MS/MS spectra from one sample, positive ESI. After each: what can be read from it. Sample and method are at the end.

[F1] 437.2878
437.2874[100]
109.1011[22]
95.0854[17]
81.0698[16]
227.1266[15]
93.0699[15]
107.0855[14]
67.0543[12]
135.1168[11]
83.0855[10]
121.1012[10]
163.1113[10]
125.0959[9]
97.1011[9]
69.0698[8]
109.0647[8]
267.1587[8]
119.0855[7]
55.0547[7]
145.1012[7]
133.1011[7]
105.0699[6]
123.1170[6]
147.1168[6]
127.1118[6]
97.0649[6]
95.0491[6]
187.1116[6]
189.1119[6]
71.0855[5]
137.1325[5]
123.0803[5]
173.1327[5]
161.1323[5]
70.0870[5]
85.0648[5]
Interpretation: Fragments with one fitting formula: 173.1327 C13H17+, 163.1113 C11H15O+, 161.1323 C12H17+, 147.1168 C11H15+, 145.1012 C11H13+, 137.1325 C10H17+, 135.1168 C10H15+, 133.1011 C10H13+, 127.1118 C8H15O+, 123.1170 C9H15+, 123.0803 C8H11O+, 119.0855 C9H11+, 109.1011 C8H13+, 109.0647 C7H9O+, 107.0855 C8H11+, 105.0699 C8H9+, 97.1011 C7H13+, 97.0649 C6H9O+, 95.0854 C7H11+, 95.0491 C6H7O+, 93.0699 C7H9+, 85.0648 C5H9O+, 83.0855 C6H11+, 81.0698 C6H9+, 71.0855 C5H11+, 69.0698 C5H9+, 67.0543 C5H7+, 55.0547 C4H7+. Retention 394 s.

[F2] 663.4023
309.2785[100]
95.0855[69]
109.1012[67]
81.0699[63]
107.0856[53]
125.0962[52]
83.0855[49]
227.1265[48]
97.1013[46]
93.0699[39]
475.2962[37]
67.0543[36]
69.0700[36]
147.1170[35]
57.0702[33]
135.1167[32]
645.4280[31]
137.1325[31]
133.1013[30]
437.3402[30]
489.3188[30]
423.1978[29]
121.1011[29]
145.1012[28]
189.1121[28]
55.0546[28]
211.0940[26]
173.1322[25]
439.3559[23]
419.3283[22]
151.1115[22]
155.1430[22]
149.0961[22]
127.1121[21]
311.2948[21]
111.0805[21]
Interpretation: Fragments with one fitting formula: 173.1322 C13H17+, 155.1430 C10H19O+, 151.1115 C10H15O+, 149.0961 C10H13O+, 147.1170 C11H15+, 145.1012 C11H13+, 137.1325 C10H17+, 135.1167 C10H15+, 133.1013 C10H13+, 127.1121 C8H15O+, 111.0805 C7H11O+, 109.1012 C8H13+, 107.0856 C8H11+, 97.1013 C7H13+, 95.0855 C7H11+, 93.0699 C7H9+, 83.0855 C6H11+, 81.0699 C6H9+, 69.0700 C5H9+, 67.0543 C5H7+, 57.0702 C4H9+, 55.0546 C4H7+. Retention 501 s.

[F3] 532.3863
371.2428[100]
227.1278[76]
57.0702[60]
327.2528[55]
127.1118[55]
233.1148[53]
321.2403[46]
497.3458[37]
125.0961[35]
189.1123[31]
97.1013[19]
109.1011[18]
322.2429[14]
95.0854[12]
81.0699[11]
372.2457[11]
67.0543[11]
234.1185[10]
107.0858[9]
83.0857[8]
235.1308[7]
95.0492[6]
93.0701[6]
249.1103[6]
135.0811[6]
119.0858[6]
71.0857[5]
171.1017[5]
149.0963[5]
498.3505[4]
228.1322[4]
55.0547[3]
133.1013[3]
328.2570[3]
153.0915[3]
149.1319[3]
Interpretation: Tentative composition C28H54NO8+. Retention 506 s.
Fragment ions: 57.0702: C4H9+; 67.0543: C5H7+; 71.0857: C5H11+; 81.0699: C6H9+; 83.0857: C6H11+; 93.0701: C7H9+; 95.0492: C6H7O+; 95.0854: C7H11+; 97.1013: C7H13+; 107.0858: C8H11+; 109.1011: C8H13+; 119.0858: C9H11+; 127.1118: C8H15O+; 135.0811: C9H11O+; 149.0963: C10H13O+; 171.1017: C9H15O3+; 189.1123: C9H17O4+; 227.1278: C12H19O4+; 327.2528: C19H35O4+; 371.2428: C20H35O6+; 497.3458: C28H49O7+

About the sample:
Source given for the study: built environment
Mass spectrometer: Q Exactive
Study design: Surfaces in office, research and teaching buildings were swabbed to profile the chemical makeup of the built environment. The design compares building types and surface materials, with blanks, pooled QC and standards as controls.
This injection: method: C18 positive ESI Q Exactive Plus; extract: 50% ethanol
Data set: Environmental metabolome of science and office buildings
